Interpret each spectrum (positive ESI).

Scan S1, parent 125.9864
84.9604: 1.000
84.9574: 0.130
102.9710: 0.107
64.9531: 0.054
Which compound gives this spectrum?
Likely inorganic or metal-containing ion. Estimated probability 0.65. It comes off at 12.0 min.

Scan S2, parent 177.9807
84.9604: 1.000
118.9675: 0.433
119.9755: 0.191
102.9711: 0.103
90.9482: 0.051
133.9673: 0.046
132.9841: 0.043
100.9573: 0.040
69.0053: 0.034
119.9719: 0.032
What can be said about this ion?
Likely inorganic or metal-containing ion. Estimated probability 0.80. It comes off at 12.0 min.

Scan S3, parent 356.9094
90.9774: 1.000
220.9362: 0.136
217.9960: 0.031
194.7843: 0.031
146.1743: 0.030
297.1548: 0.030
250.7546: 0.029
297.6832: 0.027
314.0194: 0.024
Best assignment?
Likely inorganic or metal-containing ion. Estimated probability 0.65. It comes off at 10.8 min.

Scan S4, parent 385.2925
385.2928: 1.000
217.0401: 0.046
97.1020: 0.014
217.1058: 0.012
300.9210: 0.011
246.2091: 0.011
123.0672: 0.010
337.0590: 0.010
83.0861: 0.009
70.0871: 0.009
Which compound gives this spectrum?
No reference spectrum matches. Formula: undetermined. By mass alone: 123.0672 C5H7N4+, 83.0861 C6H11+. It comes off at 11.1 min.

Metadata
MS platform: Thermo Fusion
This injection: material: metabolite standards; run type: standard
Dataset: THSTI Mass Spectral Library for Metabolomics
Tags: metabolomics, standards
